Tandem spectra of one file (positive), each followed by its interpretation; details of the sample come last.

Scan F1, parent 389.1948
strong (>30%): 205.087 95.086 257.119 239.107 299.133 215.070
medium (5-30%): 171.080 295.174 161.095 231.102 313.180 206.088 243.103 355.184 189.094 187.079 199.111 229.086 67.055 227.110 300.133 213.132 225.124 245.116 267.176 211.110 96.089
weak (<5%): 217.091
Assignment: Tentative composition C22H29O6+. RT 705 s.
Peak assignments: 313.180: C20H25O3+ loss of C2H4O3 | 267.176: C19H23O+ loss of C3H6O5 | 257.119: C16H17O3+ loss of C6H12O3 | 245.116: C15H17O3+ loss of C7H12O3 | 243.103: C15H15O3+ loss of C7H14O3 | 239.107: C16H15O2+ loss of C6H14O4 | 231.102: C14H15O3+ loss of C8H14O3 | 229.086: C14H13O3+ loss of C8H16O3 | 215.070: C13H11O3+ loss of C9H18O3 | 211.110: C15H15O+ loss of C7H14O5 | 205.087: C12H13O3+ loss of C10H16O3 | 199.111: C14H15O+ loss of C8H14O5 | 171.080: C12H11O+ | 161.095: C11H13O+ | 95.086: C7H11+ | 67.055: C5H7+

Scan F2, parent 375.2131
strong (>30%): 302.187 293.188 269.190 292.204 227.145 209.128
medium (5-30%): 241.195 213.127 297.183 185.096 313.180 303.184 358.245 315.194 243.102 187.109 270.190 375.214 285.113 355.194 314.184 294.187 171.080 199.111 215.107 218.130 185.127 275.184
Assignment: Tentative composition C22H31O5+. RT 775 s.
Peak assignments: 375.214: precursor | 315.194: C20H27O3+ loss of C2H4O2 | 313.180: C20H25O3+ loss of C2H6O2 | 297.183: C20H25O2+ loss of C2H6O3 | 293.188: C21H25O+ loss of CH6O4 | 275.184: C14H27O5+ loss of C8H4 | 269.190: C19H25O+ loss of C3H6O4 | 243.102: C15H15O3+ loss of C7H16O2 | 241.195: C18H25+ loss of C4H6O5 | 227.145: C16H19O+ loss of C6H12O4 | 215.107: C14H15O2+ loss of C8H16O3 | 213.127: C15H17O+ loss of C7H14O4 | 199.111: C14H15O+ loss of C8H16O4 | 185.096: C13H13O+ loss of C9H18O4 | 171.080: C12H11O+

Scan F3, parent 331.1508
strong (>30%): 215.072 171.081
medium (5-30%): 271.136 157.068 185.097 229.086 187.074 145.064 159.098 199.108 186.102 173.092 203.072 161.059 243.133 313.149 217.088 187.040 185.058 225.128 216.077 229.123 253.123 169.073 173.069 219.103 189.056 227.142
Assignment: Tentative composition C19H23O5+. RT 728 s.
Peak assignments: 271.136: C17H19O3+ loss of C2H4O2 | 253.123: C17H17O2+ loss of C2H6O3 | 229.123: C15H17O2+ loss of C4H6O3 | 229.086: C14H13O3+ loss of C5H10O2 | 227.142: C16H19O+ loss of C3H4O4 | 225.128: C16H17O+ loss of C3H6O4 | 219.103: C13H15O3+ loss of C6H8O2 | 215.072: C13H11O3+ loss of C6H12O2 | 203.072: C12H11O3+ loss of C7H12O2 | 189.056: C11H9O3+ loss of C8H14O2 | 187.074: C12H11O2+ loss of C7H12O3 | 187.040: C11H7O3+ loss of C8H16O2 | 185.097: C13H13O+ loss of C6H10O4 | 185.058: C12H9O2+ loss of C7H14O3 | 171.081: C12H11O+ loss of C7H12O4 | 161.059: C10H9O2+ loss of C9H14O3 | 145.064: C10H9O+ loss of C9H14O4

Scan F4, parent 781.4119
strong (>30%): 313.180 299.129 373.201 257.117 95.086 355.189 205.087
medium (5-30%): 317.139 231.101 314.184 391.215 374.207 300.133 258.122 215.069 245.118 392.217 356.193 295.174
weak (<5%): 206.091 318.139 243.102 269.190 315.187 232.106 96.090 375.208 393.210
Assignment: Tentative composition C44H61O12+. RT 707 s.
Peak assignments: 391.215: C22H31O6+ | 373.201: C22H29O5+ | 355.189: C22H27O4+ | 317.139: C18H21O5+ | 313.180: C20H25O3+ | 299.129: C18H19O4+ | 295.174: C13H27O7+ | 257.117: C16H17O3+ | 245.118: C15H17O3+ | 243.102: C15H15O3+ | 231.101: C14H15O3+ | 215.069: C13H11O3+ | 205.087: C12H13O3+ | 95.086: C7H11+

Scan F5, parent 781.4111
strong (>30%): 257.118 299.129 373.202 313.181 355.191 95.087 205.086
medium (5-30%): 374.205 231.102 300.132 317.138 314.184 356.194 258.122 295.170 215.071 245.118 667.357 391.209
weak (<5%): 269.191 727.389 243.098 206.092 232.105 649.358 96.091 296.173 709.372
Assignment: Tentative composition C44H61O12+. RT 689 s.
Peak assignments: 727.389: C44H55O9+ loss of 3 H2O | 667.357: C42H51O7+ loss of C2H10O5 | 373.202: C22H29O5+ | 355.191: C22H27O4+ | 317.138: C18H21O5+ | 313.181: C20H25O3+ | 299.129: C18H19O4+ | 295.170: C20H23O2+ | 269.191: C19H25O+ | 257.118: C16H17O3+ | 245.118: C15H17O3+ | 231.102: C14H15O3+ | 215.071: C13H11O3+ | 205.086: C12H13O3+ | 95.087: C7H11+

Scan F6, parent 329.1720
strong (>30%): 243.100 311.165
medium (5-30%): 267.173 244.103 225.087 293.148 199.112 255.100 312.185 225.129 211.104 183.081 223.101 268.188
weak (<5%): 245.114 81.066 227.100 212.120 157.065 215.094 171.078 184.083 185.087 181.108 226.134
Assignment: Tentative composition C20H25O4+. RT 756 s.
Peak assignments: 311.165: C20H23O3+ loss of H2O | 267.173: C19H23O+ loss of CH2O3 | 255.100: C16H15O3+ loss of C4H10O | 245.114: C15H17O3+ loss of C5H8O | 243.100: C15H15O3+ loss of C5H10O | 225.129: C16H17O+ loss of C4H8O3 | 199.112: C14H15O+ loss of C6H10O3 | 183.081: C13H11O+ loss of C7H14O3 | 157.065: C11H9O+ loss of C9H16O3

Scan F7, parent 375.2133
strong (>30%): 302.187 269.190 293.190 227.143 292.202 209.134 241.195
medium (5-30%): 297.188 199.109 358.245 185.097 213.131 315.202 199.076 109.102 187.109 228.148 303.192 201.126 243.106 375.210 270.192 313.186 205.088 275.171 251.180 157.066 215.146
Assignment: Tentative composition C22H31O5+. RT 776 s.
Peak assignments: 297.188: C20H25O2+ loss of C2H6O3 | 293.190: C21H25O+ loss of CH6O4 | 269.190: C19H25O+ loss of C3H6O4 | 251.180: C19H23+ loss of C3H8O5 | 241.195: C18H25+ loss of C4H6O5 | 227.143: C16H19O+ loss of C6H12O4 | 209.134: C16H17+ loss of C6H14O5 | 205.088: C12H13O3+ loss of C10H18O2 | 201.126: C14H17O+ loss of C8H14O4 | 199.109: C14H15O+ loss of C8H16O4 | 199.076: C13H11O2+ loss of C9H20O3 | 185.097: C13H13O+ loss of C9H18O4 | 157.066: C11H9O+ | 109.102: C8H13+

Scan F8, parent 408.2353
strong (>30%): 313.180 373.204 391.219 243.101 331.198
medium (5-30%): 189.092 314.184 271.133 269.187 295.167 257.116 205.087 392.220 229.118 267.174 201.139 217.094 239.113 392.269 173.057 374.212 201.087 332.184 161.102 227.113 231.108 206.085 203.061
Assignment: Tentative composition C22H34NO6+. A better scan would help confirm this. RT 745 s.
Peak assignments: 373.204: C22H29O5+ loss of H2O + NH3 | 332.184: C19H26NO4+ loss of C3H8O2 | 313.180: C20H25O3+ loss of C2H9NO3 | 295.167: C20H23O2+ loss of C2H11NO4 | 269.187: C19H25O+ loss of C3H9NO5 | 267.174: C19H23O+ loss of C3H11NO5 | 205.087: C12H13O3+ | 189.092: C12H13O2+ | 173.057: C11H9O2+

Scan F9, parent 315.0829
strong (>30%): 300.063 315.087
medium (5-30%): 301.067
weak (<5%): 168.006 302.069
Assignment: [M+H]+ of C17H14O6; probably Pectolinarigenin, COc1ccc(-c2cc(=O)c3c(O)c(OC)c(O)cc3o2)cc1 or a near isomer. Class: Flavonoids. A better scan would help confirm this. RT 723 s.
Possible structures for C17H14O6 [M+H]+ (probability): 0.43 Pectolinarigenin, COc1ccc(-c2cc(=O)c3c(O)c(OC)c(O)cc3o2)cc1 | 0.06 ladanein, COc1ccc(-c2cc(=O)c3c(O)c(O)c(OC)cc3o2)cc1 | 0.51 something else

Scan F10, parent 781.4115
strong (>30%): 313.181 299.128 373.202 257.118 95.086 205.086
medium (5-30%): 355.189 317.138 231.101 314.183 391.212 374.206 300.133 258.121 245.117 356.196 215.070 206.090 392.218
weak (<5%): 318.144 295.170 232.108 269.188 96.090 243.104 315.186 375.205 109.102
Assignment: Tentative composition C44H61O12+. RT 708 s.
Peak assignments: 391.212: C22H31O6+ | 355.189: C22H27O4+ | 317.138: C18H21O5+ | 313.181: C20H25O3+ | 299.128: C18H19O4+ | 257.118: C16H17O3+ | 245.117: C15H17O3+ | 231.101: C14H15O3+ | 215.070: C13H11O3+ | 205.086: C12H13O3+ | 95.086: C7H11+

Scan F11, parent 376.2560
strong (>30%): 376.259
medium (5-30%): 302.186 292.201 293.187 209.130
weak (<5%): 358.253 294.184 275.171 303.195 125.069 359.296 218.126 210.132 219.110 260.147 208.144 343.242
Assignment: [M+H]+ of C21H33N3O3, probably CC(C)(C)C(=O)Nc1cc(NC(=O)C(C)(C)C)cc(NC(=O)C(C)(C)C)c1. RT 770 s.
Possible structures for C21H33N3O3 [M+H]+ (probability): 0.75 CC(C)(C)C(=O)Nc1cc(NC(=O)C(C)(C)C)cc(NC(=O)C(C)(C)C)c1 | 0.25 something else
Peak assignments: 376.259: precursor | 303.195: C19H27O3+ loss of C2H7N3 | 302.186: C17H24N3O2+ loss of C4H10O | 292.201: C16H26N3O2+ from *Nc1cc(NC(=O)C(C)(C)C)cc(NC(=O)C(C)(C)C)c1 | 219.110: C12H15N2O2+ loss of C9H19NO | 218.126: C12H16N3O+ loss of C9H18O2 | 209.130: C11H17N2O2+ loss of C10H17NO | 125.069: C6H9N2O+

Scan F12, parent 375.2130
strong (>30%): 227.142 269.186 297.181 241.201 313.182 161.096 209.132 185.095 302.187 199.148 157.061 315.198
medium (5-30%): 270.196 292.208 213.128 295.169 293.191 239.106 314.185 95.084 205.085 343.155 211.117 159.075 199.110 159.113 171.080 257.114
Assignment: The ion is C22H31O5+. Class: Prenol lipids. A better scan would help confirm this. RT 788 s.
Possible structures for C22H34O7 [M+H-2H2O]+ (probability): 0.30 Forskolin, C=CC1(C)CC(=O)C2(O)C(C)(O1)C(OC(C)=O)C(O)C1C(C)(C)CCC(O)C12C | 0.06 Isoforskolin, C=CC1(C)CC(=O)C2(O)C(C)(O1)C(O)C(OC(C)=O)C1C(C)(C)CCC(O)C12C | 0.64 something else
Peak assignments: 315.198: C20H27O3+ loss of C2H4O2 | 313.182: C20H25O3+ loss of C2H6O2 | 297.181: C20H25O2+ loss of C2H6O3 | 295.169: C20H23O2+ loss of C2H8O3 | 293.191: C21H25O+ loss of CH6O4 | 269.186: C19H25O+ loss of C3H6O4 | 257.114: C16H17O3+ loss of C6H14O2 | 227.142: C16H19O+ loss of C6H12O4 | 213.128: C15H17O+ loss of C7H14O4 | 209.132: C16H17+ loss of C6H14O5 | 205.085: C12H13O3+ loss of C10H18O2 | 199.148: C15H19+ loss of C7H12O5 | 199.110: C14H15O+ loss of C8H16O4 | 185.095: C13H13O+ loss of C9H18O4 | 171.080: C12H11O+ | 161.096: C11H13O+ | 95.084: C7H11+

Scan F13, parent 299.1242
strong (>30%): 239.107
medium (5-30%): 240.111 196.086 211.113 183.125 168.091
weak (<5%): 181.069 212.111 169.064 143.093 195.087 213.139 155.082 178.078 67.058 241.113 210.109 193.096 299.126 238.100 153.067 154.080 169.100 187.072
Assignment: Tentative composition C18H19O4+. RT 690 s.
Peak assignments: 299.126: precursor | 239.107: C16H15O2+ loss of C2H4O2 | 211.113: C15H15O+ loss of C3H4O3

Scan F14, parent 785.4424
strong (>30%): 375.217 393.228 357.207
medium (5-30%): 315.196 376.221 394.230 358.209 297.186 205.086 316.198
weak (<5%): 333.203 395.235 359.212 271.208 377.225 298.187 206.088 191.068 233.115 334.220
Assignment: Tentative composition C44H65O12+. Another ion of the same compound would help confirm this. RT 722 s.
Peak assignments: 393.228: C22H33O6+ | 375.217: C22H31O5+ | 357.207: C22H29O4+ | 315.196: C20H27O3+ | 297.186: C20H25O2+ | 205.086: C12H13O3+

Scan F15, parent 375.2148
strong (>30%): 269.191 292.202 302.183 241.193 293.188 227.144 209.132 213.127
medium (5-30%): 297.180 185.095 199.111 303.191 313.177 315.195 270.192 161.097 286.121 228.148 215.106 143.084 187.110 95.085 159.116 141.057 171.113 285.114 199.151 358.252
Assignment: Tentative composition C22H31O5+. RT 777 s.
Peak assignments: 315.195: C20H27O3+ loss of C2H4O2 | 313.177: C20H25O3+ loss of C2H6O2 | 293.188: C21H25O+ loss of CH6O4 | 269.191: C19H25O+ loss of C3H6O4 | 241.193: C18H25+ loss of C4H6O5 | 227.144: C16H19O+ loss of C6H12O4 | 215.106: C14H15O2+ loss of C8H16O3 | 213.127: C15H17O+ loss of C7H14O4 | 209.132: C16H17+ loss of C6H14O5 | 199.111: C14H15O+ loss of C8H16O4 | 187.110: C13H15O+ loss of C9H16O4 | 185.095: C13H13O+ loss of C9H18O4 | 161.097: C11H13O+ | 159.116: C12H15+ | 143.084: C11H11+ | 95.085: C7H11+

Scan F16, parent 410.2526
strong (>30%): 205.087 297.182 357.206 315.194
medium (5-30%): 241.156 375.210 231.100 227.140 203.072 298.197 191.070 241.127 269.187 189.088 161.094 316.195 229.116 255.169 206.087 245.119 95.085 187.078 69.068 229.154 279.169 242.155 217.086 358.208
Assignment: Tentative composition C22H36NO6+. Another ion of the same compound would help confirm this. RT 726 s.
Peak assignments: 357.206: C22H29O4+ loss of 2 H2O + NH3 | 315.194: C20H27O3+ loss of C2H9NO3 | 297.182: C20H25O2+ loss of C2H11NO4 | 269.187: C19H25O+ loss of C3H11NO5 | 217.086: C13H13O3+ loss of C9H23NO3 | 205.087: C12H13O3+ | 191.070: C11H11O3+ | 161.094: C11H13O+ | 95.085: C7H11+ | 69.068: C5H9+

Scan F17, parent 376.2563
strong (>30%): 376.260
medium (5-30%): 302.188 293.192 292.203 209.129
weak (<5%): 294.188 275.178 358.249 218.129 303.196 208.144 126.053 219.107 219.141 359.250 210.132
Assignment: [M+H]+ of C21H33N3O3; best candidate, uncertain: CC(C)(C)C(=O)Nc1cc(NC(=O)C(C)(C)C)cc(NC(=O)C(C)(C)C)c1. A better scan would help confirm this. RT 771 s.
Possible structures for C21H33N3O3 [M+H]+ (probability): 0.57 CC(C)(C)C(=O)Nc1cc(NC(=O)C(C)(C)C)cc(NC(=O)C(C)(C)C)c1 | 0.43 something else
Peak assignments: 376.260: precursor | 358.249: C21H32N3O2+ loss of H2O | 303.196: C19H27O3+ loss of C2H7N3 | 302.188: C17H24N3O2+ loss of C4H10O | 294.188: C20H24NO+ loss of CH10N2O2 | 218.129: C12H16N3O+ loss of C9H18O2 | 209.129: C11H17N2O2+ loss of C10H17NO | 208.144: C11H18N3O+ loss of C10H16O2 | 126.053: C6H8NO2+

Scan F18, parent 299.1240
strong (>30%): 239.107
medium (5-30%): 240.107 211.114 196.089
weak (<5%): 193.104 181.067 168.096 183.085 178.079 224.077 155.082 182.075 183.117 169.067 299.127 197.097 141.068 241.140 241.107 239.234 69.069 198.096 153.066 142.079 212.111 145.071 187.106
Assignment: Tentative composition C18H19O4+. RT 707 s.
Peak assignments: 299.127: precursor | 239.107: C16H15O2+ loss of C2H4O2 | 211.114: C15H15O+ loss of C3H4O3 | 181.067: C13H9O+ loss of C5H10O3

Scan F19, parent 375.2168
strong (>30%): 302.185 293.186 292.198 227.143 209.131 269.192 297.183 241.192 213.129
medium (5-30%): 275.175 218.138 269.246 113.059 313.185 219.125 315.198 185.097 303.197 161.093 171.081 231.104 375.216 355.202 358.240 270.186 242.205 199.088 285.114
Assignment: Tentative composition C22H31O5+. RT 778 s.
Peak assignments: 375.216: precursor | 315.198: C20H27O3+ loss of C2H4O2 | 303.197: C19H27O3+ loss of C3H4O2 | 297.183: C20H25O2+ loss of C2H6O3 | 269.192: C19H25O+ loss of C3H6O4 | 231.104: C14H15O3+ loss of C8H16O2 | 227.143: C16H19O+ loss of C6H12O4 | 219.125: C10H19O5+ loss of C12H12 | 213.129: C15H17O+ loss of C7H14O4 | 209.131: C16H17+ loss of C6H14O5 | 185.097: C13H13O+ loss of C9H18O4 | 171.081: C12H11O+ | 113.059: C6H9O2+

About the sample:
Source: Eremophila glabra
Instrument: micrOTOF-Q II
Study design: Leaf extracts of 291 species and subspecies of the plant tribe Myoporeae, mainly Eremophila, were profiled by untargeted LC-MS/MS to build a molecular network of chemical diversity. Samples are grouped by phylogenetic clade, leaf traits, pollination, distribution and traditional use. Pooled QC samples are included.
Phylogenetic clade: h14
Setting: eremean
Material: leaf extract
Project: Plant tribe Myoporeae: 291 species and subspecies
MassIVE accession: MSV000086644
